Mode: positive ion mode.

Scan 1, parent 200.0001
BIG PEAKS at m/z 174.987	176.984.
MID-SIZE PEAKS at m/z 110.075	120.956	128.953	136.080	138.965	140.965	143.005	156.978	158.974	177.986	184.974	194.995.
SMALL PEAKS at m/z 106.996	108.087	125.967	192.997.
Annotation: Likely inorganic or metal-containing ion. (p = 0.80). Eluted at 83 s.

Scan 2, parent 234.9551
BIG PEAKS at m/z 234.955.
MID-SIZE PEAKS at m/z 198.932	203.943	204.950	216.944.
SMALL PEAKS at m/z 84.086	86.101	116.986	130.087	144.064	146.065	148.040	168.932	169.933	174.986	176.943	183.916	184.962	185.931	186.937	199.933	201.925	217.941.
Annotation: Likely inorganic or metal-containing ion. (p = 0.80). Eluted at 86 s.

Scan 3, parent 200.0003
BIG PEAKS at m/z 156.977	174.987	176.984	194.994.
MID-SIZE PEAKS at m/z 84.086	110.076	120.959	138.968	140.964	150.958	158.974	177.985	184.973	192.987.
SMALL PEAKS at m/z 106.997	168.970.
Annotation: Likely inorganic or metal-containing ion. (p = 0.80). Eluted at 90 s.

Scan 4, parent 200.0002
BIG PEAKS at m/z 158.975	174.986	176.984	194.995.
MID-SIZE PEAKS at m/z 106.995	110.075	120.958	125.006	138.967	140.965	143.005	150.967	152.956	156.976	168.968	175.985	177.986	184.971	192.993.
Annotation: Likely inorganic or metal-containing ion. (p = 0.80). Eluted at 91 s.

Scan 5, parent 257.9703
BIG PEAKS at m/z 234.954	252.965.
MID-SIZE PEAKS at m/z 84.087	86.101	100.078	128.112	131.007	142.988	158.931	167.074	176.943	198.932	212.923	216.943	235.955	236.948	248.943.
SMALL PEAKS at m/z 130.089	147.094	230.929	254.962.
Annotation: Likely inorganic or metal-containing ion. (p = 0.80). Eluted at 91 s.

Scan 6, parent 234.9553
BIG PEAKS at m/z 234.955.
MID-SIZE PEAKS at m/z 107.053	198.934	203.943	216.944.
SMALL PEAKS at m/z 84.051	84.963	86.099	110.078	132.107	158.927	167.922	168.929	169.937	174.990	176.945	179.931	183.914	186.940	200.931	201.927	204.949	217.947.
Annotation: Likely inorganic or metal-containing ion. (p = 0.80). Eluted at 93 s.

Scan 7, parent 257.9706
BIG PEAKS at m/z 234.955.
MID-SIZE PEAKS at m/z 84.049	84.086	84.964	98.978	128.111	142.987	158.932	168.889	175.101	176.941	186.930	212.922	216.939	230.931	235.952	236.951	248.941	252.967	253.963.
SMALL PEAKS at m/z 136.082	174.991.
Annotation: Likely inorganic or metal-containing ion. (p = 0.80). Eluted at 93 s.

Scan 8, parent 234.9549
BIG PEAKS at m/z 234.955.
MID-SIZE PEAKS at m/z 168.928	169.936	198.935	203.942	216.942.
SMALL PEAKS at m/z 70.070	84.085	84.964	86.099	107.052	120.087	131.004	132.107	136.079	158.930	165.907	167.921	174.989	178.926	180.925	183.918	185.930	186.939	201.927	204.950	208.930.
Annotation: Likely inorganic or metal-containing ion. (p = 0.80). Eluted at 94 s.

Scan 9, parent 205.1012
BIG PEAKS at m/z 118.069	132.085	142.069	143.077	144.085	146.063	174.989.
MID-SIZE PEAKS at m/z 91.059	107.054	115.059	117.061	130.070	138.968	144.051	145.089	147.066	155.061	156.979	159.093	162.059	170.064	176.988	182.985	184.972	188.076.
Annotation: Losses from the precursor: H2O + NH3 to 170.064, C2H5NO2 to 130.070. Eluted at 97 s.

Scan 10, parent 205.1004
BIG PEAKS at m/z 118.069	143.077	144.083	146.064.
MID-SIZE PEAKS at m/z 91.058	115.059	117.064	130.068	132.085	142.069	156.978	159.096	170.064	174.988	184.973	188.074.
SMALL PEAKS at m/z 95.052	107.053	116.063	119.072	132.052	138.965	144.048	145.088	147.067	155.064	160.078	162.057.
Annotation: Likely formula C11H12N2O2 ([M+H]+, ion C11H13N2O2+). Much of the strong signal is not assigned to this ion. Eluted at 98 s.

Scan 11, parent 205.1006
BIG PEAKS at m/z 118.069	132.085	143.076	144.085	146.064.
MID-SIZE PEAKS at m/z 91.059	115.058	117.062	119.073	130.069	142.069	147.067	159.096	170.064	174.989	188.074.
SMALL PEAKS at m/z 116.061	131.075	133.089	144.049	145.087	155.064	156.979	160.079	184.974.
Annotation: Likely formula C11H12N2O2 ([M+H]+, ion C11H13N2O2+). Much of the strong signal is not assigned to this ion. Eluted at 99 s.

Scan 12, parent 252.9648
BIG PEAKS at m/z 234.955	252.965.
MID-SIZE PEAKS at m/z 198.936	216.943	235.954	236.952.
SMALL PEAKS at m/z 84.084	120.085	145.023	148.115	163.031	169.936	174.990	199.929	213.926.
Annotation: Likely inorganic or metal-containing ion. (p = 0.80). Eluted at 100 s.

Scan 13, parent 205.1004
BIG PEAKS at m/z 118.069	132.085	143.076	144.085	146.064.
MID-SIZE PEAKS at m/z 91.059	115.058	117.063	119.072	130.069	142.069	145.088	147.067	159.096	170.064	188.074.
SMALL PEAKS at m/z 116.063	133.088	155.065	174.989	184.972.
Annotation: Likely formula C11H12N2O2 ([M+H]+, ion C11H13N2O2+). Much of the strong signal is not assigned to this ion. Eluted at 101 s.

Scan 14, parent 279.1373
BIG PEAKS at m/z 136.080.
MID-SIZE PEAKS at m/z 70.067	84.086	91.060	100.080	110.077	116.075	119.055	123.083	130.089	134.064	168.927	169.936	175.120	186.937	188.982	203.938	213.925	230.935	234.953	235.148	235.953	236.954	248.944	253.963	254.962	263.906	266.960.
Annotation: Ion formula probably C14H19N2O4+. This scan alone may not settle the call. Much of the strong signal is not assigned to this ion. Eluted at 102 s.

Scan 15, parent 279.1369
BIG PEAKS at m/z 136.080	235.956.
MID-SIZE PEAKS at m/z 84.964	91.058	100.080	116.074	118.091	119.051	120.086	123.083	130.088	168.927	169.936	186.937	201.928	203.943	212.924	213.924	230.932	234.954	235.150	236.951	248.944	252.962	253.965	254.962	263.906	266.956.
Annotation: Ion formula probably C14H19N2O4+. This scan alone may not settle the call. Much of the strong signal is not assigned to this ion. Eluted at 103 s.

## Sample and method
Organism: Mus musculus
Instrument: impact
Preparation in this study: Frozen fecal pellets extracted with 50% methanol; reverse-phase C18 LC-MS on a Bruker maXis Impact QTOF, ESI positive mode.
Material: feces
Health: Chagas disease (infected)
Treatment: Trypanosoma cruzi infection (CL+Luc)
Time: day 10 post-infection
Infection phase: post
Latitude and longitude as deposited: 32.84 N, 117.26 W
Method: LC-MS C18 positive ESI, maXis Impact
Extract: 50% methanol
Accession: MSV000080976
